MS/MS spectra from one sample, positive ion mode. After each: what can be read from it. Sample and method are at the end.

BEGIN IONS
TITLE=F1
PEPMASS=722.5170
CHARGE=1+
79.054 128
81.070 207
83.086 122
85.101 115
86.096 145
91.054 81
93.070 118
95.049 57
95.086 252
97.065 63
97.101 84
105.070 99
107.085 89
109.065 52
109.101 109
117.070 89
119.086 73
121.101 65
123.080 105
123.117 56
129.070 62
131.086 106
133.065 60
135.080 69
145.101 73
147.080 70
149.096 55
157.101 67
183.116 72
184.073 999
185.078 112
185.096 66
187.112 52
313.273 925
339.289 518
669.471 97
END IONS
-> Fragments with one fitting formula: 157.101 C12H13+, 145.101 C11H13+, 131.086 C10H11+, 129.070 C10H9+, 123.117 C9H15+, 121.101 C9H13+, 119.086 C9H11+, 117.070 C9H9+, 109.101 C8H13+, 107.085 C8H11+, 105.070 C8H9+, 97.101 C7H13+, 95.086 C7H11+, 93.070 C7H9+, 91.054 C7H7+, 86.096 C5H12N+, 85.101 C6H13+, 83.086 C6H11+, 81.070 C6H9+, 79.054 C6H7+. No confident formula. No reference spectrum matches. Retention 475 s.

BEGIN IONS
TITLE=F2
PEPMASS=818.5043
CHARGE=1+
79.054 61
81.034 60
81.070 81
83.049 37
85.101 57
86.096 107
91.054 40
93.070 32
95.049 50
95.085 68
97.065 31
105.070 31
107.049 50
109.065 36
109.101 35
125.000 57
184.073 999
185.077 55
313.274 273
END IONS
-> Fragments with one fitting formula: 95.085 C7H11+, 86.096 C5H12N+, 85.101 C6H13+, 81.070 C6H9+, 79.054 C6H7+. No confident formula. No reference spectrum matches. Retention 456 s.

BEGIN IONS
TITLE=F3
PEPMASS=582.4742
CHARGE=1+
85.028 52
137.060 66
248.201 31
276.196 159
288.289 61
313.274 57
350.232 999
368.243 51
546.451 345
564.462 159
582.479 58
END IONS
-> Best ion formula, uncertain: C34H64NO6+. Some main peaks are unassigned, so the spectrum may be mixed. Retention 466 s.

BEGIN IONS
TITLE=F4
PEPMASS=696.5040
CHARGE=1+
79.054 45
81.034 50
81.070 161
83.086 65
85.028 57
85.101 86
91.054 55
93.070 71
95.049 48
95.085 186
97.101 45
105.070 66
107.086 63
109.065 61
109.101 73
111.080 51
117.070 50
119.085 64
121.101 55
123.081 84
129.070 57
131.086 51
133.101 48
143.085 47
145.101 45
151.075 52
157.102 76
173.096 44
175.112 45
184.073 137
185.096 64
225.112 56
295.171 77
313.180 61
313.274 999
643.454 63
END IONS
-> Fragments with one fitting formula: 157.102 C12H13+, 131.086 C10H11+, 129.070 C10H9+, 123.081 C8H11O+, 121.101 C9H13+, 119.085 C9H11+, 109.101 C8H13+, 107.086 C8H11+, 105.070 C8H9+, 95.085 C7H11+, 93.070 C7H9+, 91.054 C7H7+, 85.101 C6H13+, 85.028 C4H5O2+, 83.086 C6H11+, 81.070 C6H9+, 81.034 C5H5O+. Ranked ion formulas (unconfirmed): C39H70NO9+ (score 0.44, explains 100%). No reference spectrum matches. Retention 469 s.

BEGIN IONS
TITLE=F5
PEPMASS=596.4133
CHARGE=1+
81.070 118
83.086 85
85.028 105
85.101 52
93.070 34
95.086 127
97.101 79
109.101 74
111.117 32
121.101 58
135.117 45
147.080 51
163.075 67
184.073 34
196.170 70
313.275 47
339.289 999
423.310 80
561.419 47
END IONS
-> Fragments with one fitting formula: 121.101 C9H13+, 109.101 C8H13+, 97.101 C7H13+, 95.086 C7H11+, 85.101 C6H13+, 85.028 C4H5O2+, 83.086 C6H11+, 81.070 C6H9+. Ranked ion formulas (unconfirmed): C33H58NO8+ (score 0.31, explains 93%). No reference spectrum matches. Retention 474 s.

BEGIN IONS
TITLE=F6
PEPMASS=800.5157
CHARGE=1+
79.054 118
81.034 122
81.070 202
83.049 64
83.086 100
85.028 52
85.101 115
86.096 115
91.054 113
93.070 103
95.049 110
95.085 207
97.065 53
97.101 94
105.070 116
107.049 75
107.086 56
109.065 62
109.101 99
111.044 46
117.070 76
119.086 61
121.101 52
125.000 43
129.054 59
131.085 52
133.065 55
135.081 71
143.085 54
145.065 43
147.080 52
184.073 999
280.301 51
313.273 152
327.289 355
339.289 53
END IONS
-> Fragments with one fitting formula: 143.085 C11H11+, 131.085 C10H11+, 121.101 C9H13+, 119.086 C9H11+, 117.070 C9H9+, 109.101 C8H13+, 107.086 C8H11+, 105.070 C8H9+, 97.101 C7H13+, 95.085 C7H11+, 95.049 C6H7O+, 93.070 C7H9+, 91.054 C7H7+, 86.096 C5H12N+, 85.101 C6H13+, 85.028 C4H5O2+, 83.086 C6H11+, 81.070 C6H9+, 79.054 C6H7+. No confident formula. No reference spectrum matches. Retention 474 s.

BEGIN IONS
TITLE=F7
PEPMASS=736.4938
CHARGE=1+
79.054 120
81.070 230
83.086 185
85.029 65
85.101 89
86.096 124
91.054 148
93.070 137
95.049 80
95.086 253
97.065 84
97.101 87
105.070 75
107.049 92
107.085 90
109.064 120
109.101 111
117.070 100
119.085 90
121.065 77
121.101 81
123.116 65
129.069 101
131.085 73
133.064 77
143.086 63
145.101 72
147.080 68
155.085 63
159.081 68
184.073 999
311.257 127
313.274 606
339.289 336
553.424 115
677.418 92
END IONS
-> Fragments with one fitting formula: 155.085 C12H11+, 145.101 C11H13+, 143.086 C11H11+, 131.085 C10H11+, 129.069 C10H9+, 123.116 C9H15+, 121.101 C9H13+, 119.085 C9H11+, 117.070 C9H9+, 109.101 C8H13+, 107.085 C8H11+, 105.070 C8H9+, 97.101 C7H13+, 95.086 C7H11+, 93.070 C7H9+, 91.054 C7H7+, 86.096 C5H12N+, 85.101 C6H13+, 85.029 C4H5O2+, 83.086 C6H11+, 81.070 C6H9+, 79.054 C6H7+. Ranked ion formulas (unconfirmed): C41H71NO8P+ (score 0.13, explains 100%). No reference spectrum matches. Retention 472 s.

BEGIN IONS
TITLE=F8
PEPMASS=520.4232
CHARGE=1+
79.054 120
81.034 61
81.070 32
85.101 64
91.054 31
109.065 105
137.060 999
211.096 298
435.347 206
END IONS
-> Fragments with one fitting formula: 85.101 C6H13+, 79.054 C6H7+. Ranked ion formulas (unconfirmed): C28H58NO7+ (score 0.27, explains 100%). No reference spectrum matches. Retention 473 s.

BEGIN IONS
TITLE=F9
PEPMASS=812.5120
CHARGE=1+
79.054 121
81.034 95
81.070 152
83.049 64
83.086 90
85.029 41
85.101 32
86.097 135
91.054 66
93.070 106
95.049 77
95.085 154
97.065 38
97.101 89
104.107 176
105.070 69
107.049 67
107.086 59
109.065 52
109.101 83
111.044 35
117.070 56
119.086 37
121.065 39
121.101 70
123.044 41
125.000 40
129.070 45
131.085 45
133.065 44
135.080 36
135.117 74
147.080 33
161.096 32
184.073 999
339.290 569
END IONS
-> Fragments with one fitting formula: 135.117 C10H15+, 121.101 C9H13+, 117.070 C9H9+, 109.101 C8H13+, 107.086 C8H11+, 105.070 C8H9+, 104.107 C5H14NO+, 97.101 C7H13+, 95.085 C7H11+, 93.070 C7H9+, 91.054 C7H7+, 86.097 C5H12N+, 83.086 C6H11+, 81.070 C6H9+, 81.034 C5H5O+, 79.054 C6H7+. No confident formula. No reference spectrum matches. Retention 465 s.

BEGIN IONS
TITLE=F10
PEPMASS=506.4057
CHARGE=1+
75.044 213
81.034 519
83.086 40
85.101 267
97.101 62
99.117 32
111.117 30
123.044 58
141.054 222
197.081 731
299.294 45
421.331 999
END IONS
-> Ranked ion formulas (unconfirmed): C27H56NO7+ (score 0.68, explains 100%). If right, neutral C27H52O7, [M+NH4]+. If C27H56NO7+: assigned ions: 421.331 C26H45O4+, 299.294 C19H39O2+, 197.081 C10H13O4+, 141.054 C7H9O3+, 123.044 C7H7O2+, 97.101 C7H13+, 85.101 C6H13+, 83.086 C6H11+, 81.034 C5H5O+, 75.044 C3H7O2+. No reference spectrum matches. Retention 471 s.

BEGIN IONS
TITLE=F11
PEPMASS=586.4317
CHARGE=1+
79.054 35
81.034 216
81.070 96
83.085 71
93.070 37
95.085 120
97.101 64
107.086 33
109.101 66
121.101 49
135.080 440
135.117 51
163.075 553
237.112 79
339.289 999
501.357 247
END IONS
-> Fragments with one fitting formula: 135.117 C10H15+, 109.101 C8H13+, 97.101 C7H13+, 95.085 C7H11+, 83.085 C6H11+, 81.070 C6H9+. Ranked ion formulas (unconfirmed): C32H60NO8+ (score 0.45, explains 100%). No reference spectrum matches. Retention 468 s.

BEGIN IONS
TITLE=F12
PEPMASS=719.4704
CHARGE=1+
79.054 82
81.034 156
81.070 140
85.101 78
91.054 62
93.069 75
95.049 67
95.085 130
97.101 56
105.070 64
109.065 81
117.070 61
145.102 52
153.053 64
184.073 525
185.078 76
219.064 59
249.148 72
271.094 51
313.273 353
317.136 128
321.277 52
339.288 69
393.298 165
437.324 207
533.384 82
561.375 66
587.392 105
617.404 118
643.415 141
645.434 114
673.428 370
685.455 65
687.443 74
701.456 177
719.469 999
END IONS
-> Losses from the precursor: CH4O to 687.443, C2H6O to 673.428. Fragments with one fitting formula: 145.102 C11H13+, 117.070 C9H9+, 105.070 C8H9+, 97.101 C7H13+, 95.085 C7H11+, 93.069 C7H9+, 91.054 C7H7+, 85.101 C6H13+, 81.070 C6H9+, 81.034 C5H5O+, 79.054 C6H7+. No confident formula. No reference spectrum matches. Retention 469 s.

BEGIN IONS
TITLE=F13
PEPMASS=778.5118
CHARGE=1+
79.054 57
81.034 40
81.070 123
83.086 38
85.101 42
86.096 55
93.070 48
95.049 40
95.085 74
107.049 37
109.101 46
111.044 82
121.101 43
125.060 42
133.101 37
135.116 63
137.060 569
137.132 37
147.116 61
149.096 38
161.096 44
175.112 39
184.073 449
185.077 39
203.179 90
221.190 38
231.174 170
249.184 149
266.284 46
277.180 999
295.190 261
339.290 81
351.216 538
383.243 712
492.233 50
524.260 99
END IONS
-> Fragments with one fitting formula: 147.116 C11H15+, 135.116 C10H15+, 95.085 C7H11+, 86.096 C5H12N+, 81.070 C6H9+, 79.054 C6H7+. No confident formula. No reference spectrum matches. Retention 469 s.

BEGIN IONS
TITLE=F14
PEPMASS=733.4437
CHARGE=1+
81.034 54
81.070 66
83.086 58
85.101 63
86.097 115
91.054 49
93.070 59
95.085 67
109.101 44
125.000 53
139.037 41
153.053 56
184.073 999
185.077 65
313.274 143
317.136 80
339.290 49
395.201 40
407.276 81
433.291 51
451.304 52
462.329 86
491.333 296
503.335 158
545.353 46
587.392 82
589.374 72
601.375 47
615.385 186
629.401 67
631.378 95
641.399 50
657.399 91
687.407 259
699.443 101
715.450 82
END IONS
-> Fragments with one fitting formula: 95.085 C7H11+, 93.070 C7H9+, 86.097 C5H12N+, 85.101 C6H13+, 83.086 C6H11+, 81.070 C6H9+, 81.034 C5H5O+. No confident formula. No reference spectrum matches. Retention 457 s.

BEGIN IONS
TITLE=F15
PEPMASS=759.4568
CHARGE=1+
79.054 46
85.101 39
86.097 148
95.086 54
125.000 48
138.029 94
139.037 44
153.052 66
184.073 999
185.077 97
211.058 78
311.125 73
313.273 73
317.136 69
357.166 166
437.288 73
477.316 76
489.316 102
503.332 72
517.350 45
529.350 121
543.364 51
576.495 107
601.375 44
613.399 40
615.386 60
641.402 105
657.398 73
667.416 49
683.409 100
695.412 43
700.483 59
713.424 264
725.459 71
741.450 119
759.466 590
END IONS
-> Losses from the precursor: H2O to 741.450. Fragments with one fitting formula: 138.029 C5H4N3O2+, 95.086 C7H11+, 86.097 C5H12N+. No confident formula. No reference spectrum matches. Retention 475 s.

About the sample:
Source: Tunicata
MS platform: 6545 Q-TOF LC/MS
Preparation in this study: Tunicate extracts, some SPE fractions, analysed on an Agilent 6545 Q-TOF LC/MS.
Method: Agilent 6545 Q-TOF LC/MS
Material: tunicate
Study: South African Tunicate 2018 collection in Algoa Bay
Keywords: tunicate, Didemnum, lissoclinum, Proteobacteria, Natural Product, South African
